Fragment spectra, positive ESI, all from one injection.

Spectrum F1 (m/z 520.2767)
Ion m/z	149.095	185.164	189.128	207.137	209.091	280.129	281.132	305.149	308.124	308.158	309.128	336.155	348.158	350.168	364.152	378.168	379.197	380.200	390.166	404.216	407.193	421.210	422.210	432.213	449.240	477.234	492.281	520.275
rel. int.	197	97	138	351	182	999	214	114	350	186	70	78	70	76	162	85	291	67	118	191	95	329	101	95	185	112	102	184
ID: Losses from the precursor: CO to 492.281. Elutes at 3.4 min.

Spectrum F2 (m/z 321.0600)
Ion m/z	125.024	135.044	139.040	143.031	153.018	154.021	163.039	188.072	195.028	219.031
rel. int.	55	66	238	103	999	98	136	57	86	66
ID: [M+H]+ of C15H12O8; a weak lead is Dihydromyricetin, O=C1c2c(O)cc(O)cc2OC(c2cc(O)c(O)c(O)c2)C1O or something close to it. Elutes at 1.8 min.
Structure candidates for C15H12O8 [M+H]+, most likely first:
- 0.30 Dihydromyricetin, O=C1c2c(O)cc(O)cc2OC(c2cc(O)c(O)c(O)c2)C1O
- 0.10 O=C(CC(=O)c1c(O)cc(O)cc1O)c1cc(O)c(O)c(O)c1 (in silico)
- 0.05 O=C1c2c(O)cc(O)cc2OC(c2c(O)cc(O)cc2O)C1O
- 0.55 other

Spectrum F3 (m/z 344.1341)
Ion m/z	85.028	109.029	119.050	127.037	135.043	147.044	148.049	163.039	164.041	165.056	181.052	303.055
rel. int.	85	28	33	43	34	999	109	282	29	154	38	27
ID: [M+NH4]+ of C15H18O8; a weak lead is Coumaroyl Hexoside, O=C(C=Cc1ccc(O)cc1)OC1OC(CO)C(O)C(O)C1O or something close to it. Elutes at 1.9 min.
Structure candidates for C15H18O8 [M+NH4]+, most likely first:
- 0.56 Coumaroyl Hexoside, O=C(C=Cc1ccc(O)cc1)OC1OC(CO)C(O)C(O)C1O
- 0.05 O=C(C=Cc1ccccc1O)OC1OC(CO)C(O)C(O)C1O
- 0.04 O=C(C=Cc1ccc(O)cc1)OCC1OC(O)C(O)C(O)C1O
- 0.04 O=C(O)C=Cc1ccc(OC2OC(CO)C(O)C(O)C2O)cc1
- 0.31 other

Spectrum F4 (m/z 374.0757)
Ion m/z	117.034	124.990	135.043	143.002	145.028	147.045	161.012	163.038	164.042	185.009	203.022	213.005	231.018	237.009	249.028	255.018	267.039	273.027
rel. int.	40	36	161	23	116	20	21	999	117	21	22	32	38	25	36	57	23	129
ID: Unassigned. Elutes at 2.0 min.

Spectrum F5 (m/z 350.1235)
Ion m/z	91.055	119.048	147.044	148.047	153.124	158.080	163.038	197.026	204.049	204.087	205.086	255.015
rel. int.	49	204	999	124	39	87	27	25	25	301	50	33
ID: Likely formula C17H19NO7 ([M+H]+, ion C17H20NO7+). Elutes at 1.4 min.

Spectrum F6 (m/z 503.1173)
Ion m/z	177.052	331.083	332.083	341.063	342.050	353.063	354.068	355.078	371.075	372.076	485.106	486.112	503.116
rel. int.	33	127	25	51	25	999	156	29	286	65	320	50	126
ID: Tentative composition C22H24NaO12+. Elutes at 3.4 min.

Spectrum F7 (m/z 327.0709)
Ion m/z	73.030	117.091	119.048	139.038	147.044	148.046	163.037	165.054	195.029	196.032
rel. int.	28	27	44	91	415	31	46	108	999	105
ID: Tentative composition C14H15O9+. Elutes at 1.1 min.
Structure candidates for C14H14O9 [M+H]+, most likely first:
- 0.14 O=c1c(OC2OCC(O)C(O)C2O)coc2cc(O)cc(O)c12
- 0.86 other

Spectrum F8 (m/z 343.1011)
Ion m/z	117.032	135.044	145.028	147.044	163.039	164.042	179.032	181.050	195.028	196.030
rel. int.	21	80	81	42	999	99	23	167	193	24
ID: [M+H]+ of C15H18O9; probably Caffeic acid hexoside, O=C(C=Cc1ccc(O)c(O)c1)OC1OC(CO)C(O)C(O)C1O or a near isomer. Elutes at 1.1 min.
Structure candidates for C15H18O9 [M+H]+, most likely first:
- 0.46 Caffeic acid hexoside, O=C(C=Cc1ccc(O)c(O)c1)OC1OC(CO)C(O)C(O)C1O
- 0.04 Caffeic acid 3-glucoside, O=C(O)C=Cc1ccc(O)c(OC2OC(CO)C(O)C(O)C2O)c1
- 0.50 other

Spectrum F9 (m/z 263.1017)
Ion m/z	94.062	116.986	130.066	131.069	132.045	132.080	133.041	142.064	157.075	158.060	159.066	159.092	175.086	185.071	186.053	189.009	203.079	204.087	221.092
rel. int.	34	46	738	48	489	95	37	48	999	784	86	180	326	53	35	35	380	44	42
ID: Likely formula C13H14N2O4 ([M+H]+, ion C13H15N2O4+). A better scan would help confirm this. Elutes at 2.5 min.
Structure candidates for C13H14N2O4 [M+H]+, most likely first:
- 0.30 CC(=O)N1C(C(=O)O)CC2(O)c3ccccc3NC12
- 0.03 2-acetamido-3-(2-oxo-1,3-dihydroindol-3-yl)propanoic acid, CC(=O)NC(CC1C(=O)Nc2ccccc21)C(=O)O
- 0.67 other

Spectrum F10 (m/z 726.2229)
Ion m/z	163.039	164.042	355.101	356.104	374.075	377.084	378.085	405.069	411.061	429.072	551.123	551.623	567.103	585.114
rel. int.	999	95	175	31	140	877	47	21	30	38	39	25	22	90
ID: [2M+NH4]+ of C16H18O9; best candidate, uncertain: Chlorogenic Acid, O=C(C=Cc1ccc(O)c(O)c1)OC1CC(O)(C(=O)O)CC(O)C1O. Another ion of the same compound would help confirm this. Elutes at 2.2 min.

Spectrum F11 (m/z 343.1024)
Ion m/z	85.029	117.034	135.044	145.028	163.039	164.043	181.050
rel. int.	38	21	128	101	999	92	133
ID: [M+H]+ of C15H18O9; probably Caffeic acid hexoside, O=C(C=Cc1ccc(O)c(O)c1)OC1OC(CO)C(O)C(O)C1O or a near isomer. Elutes at 1.7 min.
Structure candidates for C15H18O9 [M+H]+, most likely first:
- 0.47 Caffeic acid hexoside, O=C(C=Cc1ccc(O)c(O)c1)OC1OC(CO)C(O)C(O)C1O
- 0.04 Caffeic acid 3-glucoside, O=C(O)C=Cc1ccc(O)c(OC2OC(CO)C(O)C(O)C2O)c1
- 0.49 other

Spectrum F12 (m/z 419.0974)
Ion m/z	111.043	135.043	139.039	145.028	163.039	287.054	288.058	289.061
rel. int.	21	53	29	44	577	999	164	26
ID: Tentative composition C20H19O10+. Elutes at 3.0 min.

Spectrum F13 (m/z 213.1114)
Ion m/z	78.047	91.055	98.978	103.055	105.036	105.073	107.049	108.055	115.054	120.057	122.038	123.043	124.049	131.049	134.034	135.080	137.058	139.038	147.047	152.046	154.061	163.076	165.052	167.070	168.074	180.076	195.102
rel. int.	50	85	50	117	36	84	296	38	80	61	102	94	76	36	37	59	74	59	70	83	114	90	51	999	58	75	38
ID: Likely formula C11H16O4 ([M+H]+, ion C11H17O4+). A better scan would help confirm this. Elutes at 2.8 min.

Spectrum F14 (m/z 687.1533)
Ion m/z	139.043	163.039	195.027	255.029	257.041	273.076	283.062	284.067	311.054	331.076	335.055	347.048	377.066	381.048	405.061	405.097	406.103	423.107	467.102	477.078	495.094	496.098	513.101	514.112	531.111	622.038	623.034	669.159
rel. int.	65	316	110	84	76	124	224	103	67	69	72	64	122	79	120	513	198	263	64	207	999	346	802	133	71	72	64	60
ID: Tentative composition C30H32NaO17+. Elutes at 2.7 min.

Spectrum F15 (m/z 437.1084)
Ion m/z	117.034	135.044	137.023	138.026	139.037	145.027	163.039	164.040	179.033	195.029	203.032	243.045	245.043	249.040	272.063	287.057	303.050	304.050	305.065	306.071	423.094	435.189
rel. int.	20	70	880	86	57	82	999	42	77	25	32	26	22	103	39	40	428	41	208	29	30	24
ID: Tentative composition C20H21O11+. Elutes at 3.1 min.

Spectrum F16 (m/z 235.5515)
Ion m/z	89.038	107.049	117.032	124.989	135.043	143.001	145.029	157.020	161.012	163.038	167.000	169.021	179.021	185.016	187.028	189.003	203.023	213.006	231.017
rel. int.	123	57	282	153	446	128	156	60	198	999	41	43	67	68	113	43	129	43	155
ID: Not annotated. Elutes at 2.1 min.

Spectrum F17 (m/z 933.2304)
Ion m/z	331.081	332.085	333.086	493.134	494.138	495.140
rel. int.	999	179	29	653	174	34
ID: Tentative composition C42H45O24+. Another ion of the same compound would help confirm this. Elutes at 3.3 min.

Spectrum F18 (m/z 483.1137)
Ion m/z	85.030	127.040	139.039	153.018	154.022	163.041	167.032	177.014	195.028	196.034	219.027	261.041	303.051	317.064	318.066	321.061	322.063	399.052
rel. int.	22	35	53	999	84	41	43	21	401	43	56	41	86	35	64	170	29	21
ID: [M+H]+ of C21H22O13; a weak lead is O=C1c2c(O)cc(O)cc2OC(c2cc(O)c(O)c(OC3OC(CO)C(O)C(O)C3O)c2)C1O or something close to it. Elutes at 1.8 min.

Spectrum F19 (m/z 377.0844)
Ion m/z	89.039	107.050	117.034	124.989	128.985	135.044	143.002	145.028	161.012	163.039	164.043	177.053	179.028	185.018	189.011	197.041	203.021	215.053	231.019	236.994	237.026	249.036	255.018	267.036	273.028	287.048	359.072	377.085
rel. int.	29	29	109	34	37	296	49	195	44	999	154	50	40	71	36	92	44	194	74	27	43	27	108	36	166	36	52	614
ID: [M+Na]+ of C16H18O9; best candidate, uncertain: Chlorogenic Acid, O=C(C=Cc1ccc(O)c(O)c1)OC1CC(O)(C(=O)O)CC(O)C1O. Elutes at 2.0 min.
Structure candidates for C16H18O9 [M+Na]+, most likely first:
- 0.54 Chlorogenic Acid, O=C(C=Cc1ccc(O)c(O)c1)OC1CC(O)(C(=O)O)CC(O)C1O
- 0.13 Cryptochlorogenic acid, O=C(C=Cc1ccc(O)c(O)c1)OC1C(O)CC(O)(C(=O)O)CC1O
- 0.05 1-Caffeoylquinic acid, O=C(C=Cc1ccc(O)c(O)c1)OC1(C(=O)O)CC(O)C(O)C(O)C1
- 0.28 other

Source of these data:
Source given for the study: food metagenome
MS platform: maXis
Sample: extract: ethanol; material: blueberry; treatment: raw; method: dilution 1x
Study: GFOP - Food - Plate16 fruit/veg
MassIVE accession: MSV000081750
